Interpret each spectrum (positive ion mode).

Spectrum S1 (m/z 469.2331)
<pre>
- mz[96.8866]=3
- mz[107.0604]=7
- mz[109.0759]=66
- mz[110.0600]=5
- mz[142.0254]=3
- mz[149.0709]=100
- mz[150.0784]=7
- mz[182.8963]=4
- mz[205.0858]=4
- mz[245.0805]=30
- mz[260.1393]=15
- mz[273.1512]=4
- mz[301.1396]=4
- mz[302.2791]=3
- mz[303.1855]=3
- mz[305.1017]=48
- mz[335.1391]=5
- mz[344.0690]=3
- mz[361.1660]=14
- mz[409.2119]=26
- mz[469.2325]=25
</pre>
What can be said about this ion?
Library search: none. Ranked ion formulas (unconfirmed): C26H33N2O6+ 0.60. Top candidate: [M+H]+ of C26H32N2O6. If C26H33N2O6+: peaks explained: 409.2119 C24H29N2O4+, 335.1391 C20H19N2O3+, 305.1017 C16H17O6+, 301.1396 C13H21N2O6+, 245.0805 C14H13O4+, 205.0858 C12H13O3+, 149.0709 C8H9N2O+, 110.0600 C6H8NO+, 109.0759 C6H9N2+, 107.0604 C6H7N2+. Mass differences fit C2H4O2 to 409.2119. Elutes at 580 s.

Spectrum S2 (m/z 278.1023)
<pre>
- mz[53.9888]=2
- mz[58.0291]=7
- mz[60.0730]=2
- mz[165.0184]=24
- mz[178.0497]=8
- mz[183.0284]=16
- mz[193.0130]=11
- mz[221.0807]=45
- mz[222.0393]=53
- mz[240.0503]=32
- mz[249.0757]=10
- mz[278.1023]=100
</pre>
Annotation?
C14H16NO5+; most likely C14H15NO5 as [M+H]+. No structure assigned. Elutes at 583 s.
Possible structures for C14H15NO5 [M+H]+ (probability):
- 14% C=NC(=O)COc1cc(O)c2c(c1)OC(C)(C)CC2=O (in silico)
- 86% other
Peaks:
- 58.0291 = C2H4NO+
- 165.0184 = C8H5O4+
- 178.0497 = C9H8NO3+
- 183.0284 = C8H7O5+
- 193.0130 = C9H5O5+
- 221.0807 = C12H13O4+
- 222.0393 = C10H8NO5+
- 249.0757 = C13H13O5+
- 278.1023 = precursor

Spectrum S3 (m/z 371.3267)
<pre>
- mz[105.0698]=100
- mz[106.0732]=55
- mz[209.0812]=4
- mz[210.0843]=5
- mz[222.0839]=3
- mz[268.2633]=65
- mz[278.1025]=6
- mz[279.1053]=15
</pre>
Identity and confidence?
Ion formula probably C21H43N2O3+. Another ion of the same compound would help confirm this. Elutes at 582 s.
Peaks:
- 105.0698 = C8H9+
- 268.2633 = C17H34NO+

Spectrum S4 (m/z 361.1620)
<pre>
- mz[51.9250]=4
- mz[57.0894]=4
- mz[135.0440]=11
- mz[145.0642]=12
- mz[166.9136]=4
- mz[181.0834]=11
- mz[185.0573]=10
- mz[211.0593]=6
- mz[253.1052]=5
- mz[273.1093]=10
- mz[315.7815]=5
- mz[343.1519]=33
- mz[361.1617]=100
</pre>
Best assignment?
Ion formula probably C18H26NaO6+. Elutes at 564 s.
Peaks:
- 135.0440 = C8H7O2+
- 145.0642 = C10H9O+
- 181.0834 = C8H14NaO3+
- 185.0573 = C10H10NaO2+
- 211.0593 = C10H11O5+
- 253.1052 = C11H18NaO5+
- 273.1093 = C14H18NaO4+
- 343.1519 = C18H24NaO5+
- 361.1617 = precursor

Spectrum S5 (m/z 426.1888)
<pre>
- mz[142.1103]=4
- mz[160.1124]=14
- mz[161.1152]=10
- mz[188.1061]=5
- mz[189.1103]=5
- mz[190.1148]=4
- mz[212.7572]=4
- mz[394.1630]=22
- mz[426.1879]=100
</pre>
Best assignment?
Ion formula probably C22H29NNaO6+. Elutes at 573 s.
Peaks:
- 160.1124 = C11H14N+
- 188.1061 = C12H14NO+
- 394.1630 = C21H25NNaO5+
- 426.1879 = precursor

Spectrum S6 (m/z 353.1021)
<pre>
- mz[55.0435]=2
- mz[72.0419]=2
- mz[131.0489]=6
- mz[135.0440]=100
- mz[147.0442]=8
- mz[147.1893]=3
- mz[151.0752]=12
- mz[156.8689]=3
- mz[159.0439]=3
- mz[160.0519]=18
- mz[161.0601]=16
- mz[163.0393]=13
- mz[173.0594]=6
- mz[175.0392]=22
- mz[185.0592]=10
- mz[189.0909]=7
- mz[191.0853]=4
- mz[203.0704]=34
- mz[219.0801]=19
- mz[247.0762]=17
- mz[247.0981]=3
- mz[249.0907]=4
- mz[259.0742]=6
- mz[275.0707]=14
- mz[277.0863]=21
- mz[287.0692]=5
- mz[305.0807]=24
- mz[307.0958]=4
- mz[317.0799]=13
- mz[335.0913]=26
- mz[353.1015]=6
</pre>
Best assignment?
Tentatively Savinin, O=C1OCC(Cc2ccc3c(c2)OCO3)C1=Cc1ccc2c(c1)OCO2 or a related isomer (C20H16O6, [M+H]+). Elutes at 557 s.
Possible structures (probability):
- 45% Savinin, O=C1OCC(Cc2ccc3c(c2)OCO3)C1=Cc1ccc2c(c1)OCO2 as [M+H]+
- 10% O=C1OCC(Cc2ccc3c(c2)OCO3)C1=Cc1cccc2c1OCO2 as [M+H]+
- 4% Parabenzlactone, O=C1OCC(C(O)c2ccc3c(c2)OCO3)C1Cc1ccc2c(c1)OCO2 as [M+H-H2O]+
- 3% Meridinol, O=C1OCC(Cc2ccc3c(c2)OCO3)C1(O)Cc1ccc2c(c1)OCO2 as [M+H-H2O]+
- 38% other
Peaks:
- 131.0489 = C9H7O+
- 135.0440 = C8H7O2+
- 147.0442 = C9H7O2+
- 151.0752 = C9H11O2+
- 160.0519 = C10H8O2+•
- 161.0601 = C10H9O2+
- 163.0393 = C9H7O3+
- 173.0594 = C11H9O2+
- 175.0392 = C10H7O3+
- 185.0592 = C12H9O2+
- 189.0909 = C12H13O2+
- 203.0704 = C12H11O3+
- 219.0801 = C16H11O+
- 247.0762 = C17H11O2+
- 275.0707 = C18H11O3+
- 277.0863 = C18H13O3+
- 287.0692 = C19H11O3+
- 305.0807 = C19H13O4+
- 307.0958 = C19H15O4+
- 317.0799 = C20H13O4+
- 335.0913 = C20H15O5+
- 353.1015 = precursor

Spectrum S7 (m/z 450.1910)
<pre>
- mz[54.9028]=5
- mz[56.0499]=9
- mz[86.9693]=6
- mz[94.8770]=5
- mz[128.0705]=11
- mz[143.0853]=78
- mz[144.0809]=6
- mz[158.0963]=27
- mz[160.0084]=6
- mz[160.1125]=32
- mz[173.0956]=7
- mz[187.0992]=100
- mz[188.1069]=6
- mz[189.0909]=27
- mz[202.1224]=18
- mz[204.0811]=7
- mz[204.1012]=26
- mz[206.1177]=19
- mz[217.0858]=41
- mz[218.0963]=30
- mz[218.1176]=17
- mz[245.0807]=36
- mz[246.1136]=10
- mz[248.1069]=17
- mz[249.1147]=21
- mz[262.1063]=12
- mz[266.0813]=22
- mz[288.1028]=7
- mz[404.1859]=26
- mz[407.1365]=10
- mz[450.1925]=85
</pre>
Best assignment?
[M+H]+ of C26H27NO6; probably Cc1c(C)c2ccc(OCC(=O)N3CCC(C(=O)O)(c4ccccc4)CC3)c(C)c2oc1=O or a near isomer. Likely class: Piperidines. Elutes at 517 s.
Peaks:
- 56.0499 = C3H6N+
- 128.0705 = C6H10NO2+
- 143.0853 = C11H11+
- 144.0809 = C10H10N+
- 158.0963 = C11H12N+
- 160.1125 = C11H14N+
- 173.0956 = C12H13O+
- 187.0992 = C12H13NO+•
- 188.1069 = C12H14NO+
- 189.0909 = C12H13O2+
- 202.1224 = C13H16NO+
- 204.0811 = C15H10N+
- 204.1012 = C12H14NO2+
- 206.1177 = C12H16NO2+
- 217.0858 = C13H13O3+
- 218.0963 = C16H12N+
- 218.1176 = C13H16NO2+
- 245.0807 = C14H13O4+
- 248.1069 = C17H14NO+
- 249.1147 = C17H15NO+•
- 262.1063 = C14H16NO4+
- 266.0813 = C16H12NO3+
- 404.1859 = C25H26NO4+
- 407.1365 = C23H21NO6+•
- 450.1925 = precursor

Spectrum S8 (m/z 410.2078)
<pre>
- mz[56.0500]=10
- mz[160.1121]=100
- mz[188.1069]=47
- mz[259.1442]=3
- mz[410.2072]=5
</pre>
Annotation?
C23H28N3O4+; most likely C23H27N3O4 as [M+H]+. No structure assigned. Elutes at 533 s.
Peaks:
- 56.0500 = C3H6N+
- 160.1121 = C11H14N+
- 188.1069 = C12H14NO+
- 410.2072 = precursor

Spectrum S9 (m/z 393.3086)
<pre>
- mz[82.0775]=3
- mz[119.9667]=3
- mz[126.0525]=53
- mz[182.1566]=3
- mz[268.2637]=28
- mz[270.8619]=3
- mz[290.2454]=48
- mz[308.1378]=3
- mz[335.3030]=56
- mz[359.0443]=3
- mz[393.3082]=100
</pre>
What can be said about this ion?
[M+Na]+ of C21H42N2O3; probably Myristamidopropyl betaine, CCCCCCCCCCCCCC(=O)NCCC[N+](C)(C)CC(=O)[O-] or a near isomer. Likely class: Carboxylic acids and derivatives. Elutes at 582 s.
Possible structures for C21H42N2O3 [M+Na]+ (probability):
- 74% Myristamidopropyl betaine, CCCCCCCCCCCCCC(=O)NCCC[N+](C)(C)CC(=O)[O-]
- 26% other
Peaks:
- 126.0525 = C4H9NNaO2+
- 268.2637 = C17H34NO+
- 290.2454 = C17H33NNaO+
- 335.3030 = C19H40N2NaO+
- 393.3082 = precursor

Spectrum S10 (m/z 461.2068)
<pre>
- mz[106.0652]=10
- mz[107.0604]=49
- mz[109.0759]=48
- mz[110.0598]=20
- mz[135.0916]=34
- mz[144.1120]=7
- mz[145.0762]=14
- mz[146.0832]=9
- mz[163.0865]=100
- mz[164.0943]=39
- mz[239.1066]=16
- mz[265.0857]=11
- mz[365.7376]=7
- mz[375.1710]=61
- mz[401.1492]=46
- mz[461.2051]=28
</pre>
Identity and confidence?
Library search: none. Ranked ion formulas (unconfirmed): C27H29N2O5+ 0.75; C19H33N4O7S+ 0.14. Top candidate: [M+H]+ of C27H28N2O5. If C27H29N2O5+: assigned ions: 401.1492 C24H21N2O4+, 375.1710 C23H23N2O3+, 265.0857 C17H13O3+, 239.1066 C16H15O2+, 163.0865 C9H11N2O+, 145.0762 C9H9N2+, 135.0916 C8H11N2+, 110.0598 C6H8NO+, 109.0759 C6H9N2+, 107.0604 C6H7N2+, 106.0652 C7H8N+. Elutes at 584 s.

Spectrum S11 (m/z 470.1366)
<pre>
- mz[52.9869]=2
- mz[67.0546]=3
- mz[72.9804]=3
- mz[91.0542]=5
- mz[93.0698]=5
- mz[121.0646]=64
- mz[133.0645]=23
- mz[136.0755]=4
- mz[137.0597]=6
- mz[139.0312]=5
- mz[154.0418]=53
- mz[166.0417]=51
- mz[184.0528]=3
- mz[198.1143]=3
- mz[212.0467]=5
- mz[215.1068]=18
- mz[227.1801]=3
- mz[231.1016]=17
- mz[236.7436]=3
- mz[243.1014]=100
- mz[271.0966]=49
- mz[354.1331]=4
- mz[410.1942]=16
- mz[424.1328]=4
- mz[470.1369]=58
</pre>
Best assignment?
Tentatively Cc1cc(OCC(=O)NC(Cc2ccc(Cl)cc2)C(=O)O)c2c3c(c(=O)oc2c1)CCCC3 (C25H24ClNO6, [M+H]+). Likely class: Carboxylic acids and derivatives. Elutes at 584 s.
Possible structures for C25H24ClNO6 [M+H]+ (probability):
- 51% Cc1cc(OCC(=O)NC(Cc2ccc(Cl)cc2)C(=O)O)c2c3c(c(=O)oc2c1)CCCC3
- 49% other
Peaks:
- 91.0542 = C7H7+
- 93.0698 = C7H9+
- 121.0646 = C8H9O+
- 133.0645 = C9H9O+
- 137.0597 = C8H9O2+
- 139.0312 = C8H8Cl+
- 154.0418 = C8H9ClN+
- 166.0417 = C9H9ClN+
- 212.0467 = C10H11ClNO2+
- 215.1068 = C14H15O2+
- 231.1016 = C14H15O3+
- 243.1014 = C15H15O3+
- 271.0966 = C16H15O4+
- 354.1331 = C20H20NO5+
- 470.1369 = precursor

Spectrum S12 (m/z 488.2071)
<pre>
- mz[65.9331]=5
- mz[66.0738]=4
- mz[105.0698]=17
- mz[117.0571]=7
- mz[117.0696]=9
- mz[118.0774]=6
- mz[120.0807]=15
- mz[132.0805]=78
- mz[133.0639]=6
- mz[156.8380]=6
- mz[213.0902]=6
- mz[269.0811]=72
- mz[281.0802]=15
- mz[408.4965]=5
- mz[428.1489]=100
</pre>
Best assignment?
Ion formula probably C29H30NO6+. Elutes at 571 s.
Peaks:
- 105.0698 = C8H9+
- 117.0696 = C9H9+
- 120.0807 = C8H10N+
- 132.0805 = C9H10N+
- 133.0639 = C9H9O+
- 213.0902 = C14H13O2+
- 269.0811 = C16H13O4+
- 281.0802 = C17H13O4+
- 428.1489 = C26H22NO5+

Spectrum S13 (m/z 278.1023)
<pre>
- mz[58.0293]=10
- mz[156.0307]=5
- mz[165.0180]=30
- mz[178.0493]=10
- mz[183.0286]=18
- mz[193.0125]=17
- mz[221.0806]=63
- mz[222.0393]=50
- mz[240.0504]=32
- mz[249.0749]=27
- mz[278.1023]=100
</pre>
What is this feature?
C14H16NO5+; most likely C14H15NO5 as [M+H]+. No structure assigned. Elutes at 510 s.
Possible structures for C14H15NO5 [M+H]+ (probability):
- 14% C=NC(=O)COc1cc(O)c2c(c1)OC(C)(C)CC2=O (in silico)
- 86% other
Peaks:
- 58.0293 = C2H4NO+
- 165.0180 = C8H5O4+
- 178.0493 = C9H8NO3+
- 183.0286 = C8H7O5+
- 193.0125 = C9H5O5+
- 221.0806 = C12H13O4+
- 222.0393 = C10H8NO5+
- 249.0749 = C13H13O5+
- 278.1023 = precursor

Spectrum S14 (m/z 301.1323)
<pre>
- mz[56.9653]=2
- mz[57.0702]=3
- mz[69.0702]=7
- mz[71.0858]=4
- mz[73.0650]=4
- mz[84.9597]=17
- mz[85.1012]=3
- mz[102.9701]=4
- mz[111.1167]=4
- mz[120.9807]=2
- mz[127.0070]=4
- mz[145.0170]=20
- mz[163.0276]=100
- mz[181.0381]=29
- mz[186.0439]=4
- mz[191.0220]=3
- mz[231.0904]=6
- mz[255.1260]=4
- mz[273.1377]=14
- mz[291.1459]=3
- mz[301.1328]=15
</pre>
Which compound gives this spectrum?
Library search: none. No confident formula. Mass differences fit CO to 273.1377. Fragments with one fitting formula: 69.0702 C5H9+. Elutes at 524 s.

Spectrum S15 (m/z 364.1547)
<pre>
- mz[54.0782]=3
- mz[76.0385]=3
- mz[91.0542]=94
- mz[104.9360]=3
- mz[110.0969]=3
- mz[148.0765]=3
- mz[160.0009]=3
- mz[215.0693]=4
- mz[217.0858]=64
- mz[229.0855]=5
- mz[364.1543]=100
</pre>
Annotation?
Ion formula probably C22H22NO4+. Elutes at 546 s.
Peaks:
- 91.0542 = C7H7+
- 215.0693 = C13H11O3+
- 217.0858 = C13H13O3+
- 229.0855 = C14H13O3+
- 364.1543 = precursor

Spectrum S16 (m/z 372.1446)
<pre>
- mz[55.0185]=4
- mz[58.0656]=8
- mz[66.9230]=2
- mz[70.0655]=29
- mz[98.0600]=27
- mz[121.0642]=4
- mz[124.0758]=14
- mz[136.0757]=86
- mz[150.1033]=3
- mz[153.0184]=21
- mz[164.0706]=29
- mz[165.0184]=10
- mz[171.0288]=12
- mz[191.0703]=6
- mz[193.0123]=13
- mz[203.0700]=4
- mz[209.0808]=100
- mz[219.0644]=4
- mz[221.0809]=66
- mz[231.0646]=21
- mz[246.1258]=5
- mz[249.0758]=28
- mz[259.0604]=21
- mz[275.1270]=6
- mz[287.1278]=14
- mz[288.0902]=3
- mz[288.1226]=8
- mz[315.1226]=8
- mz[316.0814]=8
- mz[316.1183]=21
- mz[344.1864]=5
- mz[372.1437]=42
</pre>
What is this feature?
[M+H]+ of C20H21NO6; probably COc1cccc(NC(=O)COc2cc(O)c3c(c2)OC(C)(C)CC3=O)c1 or a near isomer. Likely class: Benzopyrans. Elutes at 530 s.
Possible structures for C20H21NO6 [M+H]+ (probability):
- 10% COc1cccc(NC(=O)COc2cc(O)c3c(c2)OC(C)(C)CC3=O)c1
- 7% COc1ccc(NC(=O)COc2cc(O)c3c(c2)OC(C)(C)CC3=O)cc1
- 83% other
Peaks:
- 58.0656 = C3H8N+
- 70.0655 = C4H8N+
- 98.0600 = C5H8NO+
- 124.0758 = C7H10NO+
- 136.0757 = C8H10NO+
- 153.0184 = C7H5O4+
- 164.0706 = C9H10NO2+
- 165.0184 = C8H5O4+
- 171.0288 = C7H7O5+
- 191.0703 = C11H11O3+
- 193.0123 = C9H5O5+
- 203.0700 = C12H11O3+
- 209.0808 = C11H13O4+
- 219.0644 = C12H11O4+
- 221.0809 = C12H13O4+
- 231.0646 = C13H11O4+
- 249.0758 = C13H13O5+
- 259.0604 = C14H11O5+
- 275.1270 = C16H19O4+
- 287.1278 = C17H19O4+
- 288.1226 = C16H18NO4+
- 315.1226 = C18H19O5+
- 316.0814 = C16H14NO6+
- 316.1183 = C17H18NO5+
- 372.1437 = precursor

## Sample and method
Acquired on: Q Exactive
Preparation in this study: Natural product library mixture, with and without UV exposure, analysed by LC-MS on a Q Exactive.
Material: natural products mixture
Treatment: UV light exposure
Data set: NIH Natural products mixture exposed to UV light
Keywords: Natural Products
